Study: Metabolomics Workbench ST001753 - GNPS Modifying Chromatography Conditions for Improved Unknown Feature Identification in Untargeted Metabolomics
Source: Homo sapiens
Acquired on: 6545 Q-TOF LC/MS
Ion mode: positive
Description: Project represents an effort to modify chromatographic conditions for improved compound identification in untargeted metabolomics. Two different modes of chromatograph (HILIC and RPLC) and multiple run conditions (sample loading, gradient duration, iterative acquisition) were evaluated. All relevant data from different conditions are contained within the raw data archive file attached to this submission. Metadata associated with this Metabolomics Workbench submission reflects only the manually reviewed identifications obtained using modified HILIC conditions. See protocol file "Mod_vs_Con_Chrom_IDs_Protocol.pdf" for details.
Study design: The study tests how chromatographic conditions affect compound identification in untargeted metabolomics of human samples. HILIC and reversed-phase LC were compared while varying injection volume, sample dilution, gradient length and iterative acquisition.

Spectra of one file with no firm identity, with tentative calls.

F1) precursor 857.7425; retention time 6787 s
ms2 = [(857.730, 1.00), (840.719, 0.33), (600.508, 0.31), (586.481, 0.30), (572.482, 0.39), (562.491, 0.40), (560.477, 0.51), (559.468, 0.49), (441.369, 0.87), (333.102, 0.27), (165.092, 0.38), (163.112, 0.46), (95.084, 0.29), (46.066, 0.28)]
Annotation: Neutral losses: NH3 to 840.719. Low-mass fragments fit 46.066 C2H8N+.

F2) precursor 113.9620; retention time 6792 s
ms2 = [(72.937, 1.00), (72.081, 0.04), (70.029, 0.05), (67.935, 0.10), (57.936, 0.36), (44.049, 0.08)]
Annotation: Reads as inorganic or metal-containing ion.

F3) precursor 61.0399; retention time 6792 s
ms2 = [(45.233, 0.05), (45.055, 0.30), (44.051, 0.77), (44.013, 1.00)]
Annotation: Ion formula probably CH5N2O+.

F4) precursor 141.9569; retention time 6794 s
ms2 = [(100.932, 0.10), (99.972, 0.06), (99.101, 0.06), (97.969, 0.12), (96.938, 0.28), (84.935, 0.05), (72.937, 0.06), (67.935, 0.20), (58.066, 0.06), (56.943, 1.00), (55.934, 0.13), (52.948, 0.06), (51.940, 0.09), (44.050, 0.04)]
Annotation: Reads as inorganic or metal-containing ion.

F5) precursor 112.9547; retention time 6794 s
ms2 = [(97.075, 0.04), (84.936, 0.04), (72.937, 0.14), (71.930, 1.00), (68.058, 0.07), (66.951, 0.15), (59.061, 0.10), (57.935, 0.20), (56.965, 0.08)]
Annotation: Reads as inorganic or metal-containing ion.

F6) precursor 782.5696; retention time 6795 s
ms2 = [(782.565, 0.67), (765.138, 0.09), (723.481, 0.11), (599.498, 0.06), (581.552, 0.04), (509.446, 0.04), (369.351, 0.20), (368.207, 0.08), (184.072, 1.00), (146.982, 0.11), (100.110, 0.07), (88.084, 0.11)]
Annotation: Tentatively the lipid PC 36:4 (C44H80NO8P, [M+H]+).
Assigned peaks: m/z 782.565 C44H81NO8P+ (precursor) | m/z 369.351 C27H45+ | m/z 184.072 C5H15NO4P+

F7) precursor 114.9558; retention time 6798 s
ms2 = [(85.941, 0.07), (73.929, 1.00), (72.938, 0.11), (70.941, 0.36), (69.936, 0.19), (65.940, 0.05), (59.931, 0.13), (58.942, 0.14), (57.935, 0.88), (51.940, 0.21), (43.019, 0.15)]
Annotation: Reads as inorganic or metal-containing ion.

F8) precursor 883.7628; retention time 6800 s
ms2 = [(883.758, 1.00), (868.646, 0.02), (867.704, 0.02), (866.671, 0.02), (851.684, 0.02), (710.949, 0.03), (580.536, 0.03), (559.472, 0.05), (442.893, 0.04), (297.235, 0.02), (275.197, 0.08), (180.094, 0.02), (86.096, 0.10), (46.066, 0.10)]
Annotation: Low-mass fragments fit 86.096 C5H12N+, 46.066 C2H8N+. Often a marker: 86.096 (leucine or isoleucine immonium); isomers are possible.

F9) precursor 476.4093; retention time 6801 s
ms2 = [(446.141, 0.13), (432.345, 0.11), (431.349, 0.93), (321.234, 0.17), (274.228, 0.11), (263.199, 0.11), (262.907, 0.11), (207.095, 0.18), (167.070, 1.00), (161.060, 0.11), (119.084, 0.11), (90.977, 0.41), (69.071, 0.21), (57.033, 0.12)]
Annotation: Ion formula probably C30H54NO3+.
Assigned peaks: m/z 432.345 C27H46NO3+ (loss of C3H8) | m/z 431.349 C28H47O3+ (loss of C2H7N) | m/z 263.199 C17H27O2+ | m/z 167.070 C9H11O3+ | m/z 161.060 C10H9O2+ | m/z 119.084 C9H11+ | m/z 69.071 C5H9+ | m/z 57.033 C3H5O+

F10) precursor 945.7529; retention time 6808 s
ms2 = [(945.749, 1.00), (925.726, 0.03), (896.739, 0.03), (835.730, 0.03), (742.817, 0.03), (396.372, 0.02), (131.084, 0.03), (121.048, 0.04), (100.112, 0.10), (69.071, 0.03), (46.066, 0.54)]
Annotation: Low-mass fragments fit 100.112 C6H14N+, 46.066 C2H8N+.

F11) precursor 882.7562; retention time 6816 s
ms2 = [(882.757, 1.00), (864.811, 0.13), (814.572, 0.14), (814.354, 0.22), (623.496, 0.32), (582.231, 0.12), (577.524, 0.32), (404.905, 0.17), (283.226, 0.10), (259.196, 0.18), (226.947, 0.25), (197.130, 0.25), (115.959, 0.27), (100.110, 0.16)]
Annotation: Ion formula probably C56H100NO6+. Some main peaks are unassigned, so the spectrum may be mixed.

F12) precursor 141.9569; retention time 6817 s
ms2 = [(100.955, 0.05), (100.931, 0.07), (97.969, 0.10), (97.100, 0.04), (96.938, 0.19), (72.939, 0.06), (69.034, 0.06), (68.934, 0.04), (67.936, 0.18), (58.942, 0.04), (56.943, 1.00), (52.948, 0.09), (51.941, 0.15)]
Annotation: Reads as inorganic or metal-containing ion.

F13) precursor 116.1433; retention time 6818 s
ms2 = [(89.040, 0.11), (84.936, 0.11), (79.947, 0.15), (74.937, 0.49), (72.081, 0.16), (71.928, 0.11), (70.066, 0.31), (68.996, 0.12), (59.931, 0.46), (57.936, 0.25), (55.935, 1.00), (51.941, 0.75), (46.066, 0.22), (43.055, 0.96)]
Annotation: Likely formula C7H17N ([M+H]+, ion C7H18N+). Some main peaks are unassigned, so the spectrum may be mixed.

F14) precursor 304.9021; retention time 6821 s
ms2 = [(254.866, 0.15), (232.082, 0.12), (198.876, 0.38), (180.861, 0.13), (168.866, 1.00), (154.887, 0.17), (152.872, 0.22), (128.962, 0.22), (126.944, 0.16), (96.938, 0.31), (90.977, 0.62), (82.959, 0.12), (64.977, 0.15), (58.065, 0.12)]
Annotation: Reads as inorganic or metal-containing ion.

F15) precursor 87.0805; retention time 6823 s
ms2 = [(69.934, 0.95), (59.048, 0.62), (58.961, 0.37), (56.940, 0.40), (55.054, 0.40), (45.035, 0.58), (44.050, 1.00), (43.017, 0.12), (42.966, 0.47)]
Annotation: Likely formula C5H10O ([M+H]+, ion C5H11O+). Some main peaks are unassigned, so the spectrum may be mixed.

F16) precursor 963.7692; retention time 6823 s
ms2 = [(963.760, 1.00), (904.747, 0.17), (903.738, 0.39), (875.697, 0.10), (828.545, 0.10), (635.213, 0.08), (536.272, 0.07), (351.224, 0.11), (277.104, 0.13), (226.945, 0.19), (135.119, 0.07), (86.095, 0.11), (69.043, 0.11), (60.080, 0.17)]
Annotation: Low-mass fragments fit 86.095 C5H12N+, 60.080 C3H10N+. Often a marker: 86.095 (leucine or isoleucine immonium); isomers are possible.

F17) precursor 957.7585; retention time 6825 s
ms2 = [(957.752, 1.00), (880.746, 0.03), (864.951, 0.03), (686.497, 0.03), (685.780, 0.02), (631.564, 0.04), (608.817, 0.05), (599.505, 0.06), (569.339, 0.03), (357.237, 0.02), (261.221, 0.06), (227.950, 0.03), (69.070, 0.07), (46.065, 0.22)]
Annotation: Low-mass fragments fit 69.070 C5H9+, 46.065 C2H8N+.

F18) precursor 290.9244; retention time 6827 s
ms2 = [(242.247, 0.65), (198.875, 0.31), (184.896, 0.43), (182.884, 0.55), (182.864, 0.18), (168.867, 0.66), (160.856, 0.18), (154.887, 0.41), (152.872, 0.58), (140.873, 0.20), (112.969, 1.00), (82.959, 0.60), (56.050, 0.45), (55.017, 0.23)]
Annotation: Low-mass fragments fit 56.050 C3H6N+, 55.017 C3H3O+.

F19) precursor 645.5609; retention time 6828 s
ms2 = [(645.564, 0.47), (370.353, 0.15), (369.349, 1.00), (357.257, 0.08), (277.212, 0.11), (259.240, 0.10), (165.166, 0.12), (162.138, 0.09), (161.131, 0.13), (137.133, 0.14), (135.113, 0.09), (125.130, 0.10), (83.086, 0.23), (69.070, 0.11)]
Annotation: Probably CE 18:4, C45H72O2, as [M+H]+.
Assigned peaks: m/z 645.564 C45H73O2+ (precursor) | m/z 369.349 C27H45+ | m/z 259.240 C19H31+ | m/z 137.133 C10H17+ | m/z 83.086 C6H11+ | m/z 69.070 C5H9+

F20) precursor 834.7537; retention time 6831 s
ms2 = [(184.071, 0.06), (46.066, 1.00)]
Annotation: Ion formula probably C52H100NO6+.

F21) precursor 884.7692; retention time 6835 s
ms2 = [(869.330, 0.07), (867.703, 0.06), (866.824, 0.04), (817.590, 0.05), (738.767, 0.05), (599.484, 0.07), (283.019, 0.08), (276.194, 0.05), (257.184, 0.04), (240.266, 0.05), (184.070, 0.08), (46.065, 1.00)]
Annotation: Ion formula probably C56H102NO6+.
Assigned peaks: m/z 276.194 C17H26NO2+

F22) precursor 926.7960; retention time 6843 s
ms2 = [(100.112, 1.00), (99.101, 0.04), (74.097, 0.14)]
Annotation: Low-mass fragments fit 100.112 C6H14N+, 74.097 C4H12N+.

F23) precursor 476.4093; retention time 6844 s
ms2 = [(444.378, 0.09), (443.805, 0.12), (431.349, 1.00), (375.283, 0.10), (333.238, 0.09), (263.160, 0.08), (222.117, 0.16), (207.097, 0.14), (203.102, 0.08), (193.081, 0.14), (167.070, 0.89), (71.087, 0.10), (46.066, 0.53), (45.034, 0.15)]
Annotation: Ion formula probably C30H54NO3+.
Assigned peaks: m/z 431.349 C28H47O3+ (loss of C2H7N) | m/z 167.070 C9H11O3+ | m/z 45.034 C2H5O+

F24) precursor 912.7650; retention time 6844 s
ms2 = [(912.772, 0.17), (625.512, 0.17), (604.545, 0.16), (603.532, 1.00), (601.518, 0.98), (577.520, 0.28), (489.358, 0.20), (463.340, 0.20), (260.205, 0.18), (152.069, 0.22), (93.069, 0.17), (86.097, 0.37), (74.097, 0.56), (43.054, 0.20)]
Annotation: Low-mass fragments fit 86.097 C5H12N+, 74.097 C4H12N+, 43.054 C3H7+. Often a marker: 86.097 (leucine or isoleucine immonium); isomers are possible.

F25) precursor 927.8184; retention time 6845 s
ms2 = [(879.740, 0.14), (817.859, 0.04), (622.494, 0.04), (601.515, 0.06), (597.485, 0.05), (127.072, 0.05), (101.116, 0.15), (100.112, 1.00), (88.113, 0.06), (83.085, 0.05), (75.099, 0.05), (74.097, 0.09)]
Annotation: Low-mass fragments fit 100.112 C6H14N+, 74.097 C4H12N+.

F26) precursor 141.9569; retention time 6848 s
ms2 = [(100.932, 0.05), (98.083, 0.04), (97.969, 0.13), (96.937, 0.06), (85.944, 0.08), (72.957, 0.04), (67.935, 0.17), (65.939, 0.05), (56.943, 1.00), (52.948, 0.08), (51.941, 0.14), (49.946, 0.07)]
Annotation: Reads as inorganic or metal-containing ion.

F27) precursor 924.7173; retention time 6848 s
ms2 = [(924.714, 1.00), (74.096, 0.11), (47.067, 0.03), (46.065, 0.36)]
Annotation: Low-mass fragments fit 74.096 C4H12N+, 46.065 C2H8N+.

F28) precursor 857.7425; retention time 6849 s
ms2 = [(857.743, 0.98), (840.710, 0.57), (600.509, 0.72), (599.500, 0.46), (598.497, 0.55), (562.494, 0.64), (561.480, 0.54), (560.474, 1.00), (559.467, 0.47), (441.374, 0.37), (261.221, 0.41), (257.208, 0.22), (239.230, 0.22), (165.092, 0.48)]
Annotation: Low-mass fragments fit 165.092 C10H13O2+.

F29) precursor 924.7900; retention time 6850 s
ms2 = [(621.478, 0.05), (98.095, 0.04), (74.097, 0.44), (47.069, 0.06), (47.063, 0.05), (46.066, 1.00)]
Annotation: Low-mass fragments fit 74.097 C4H12N+, 46.066 C2H8N+.
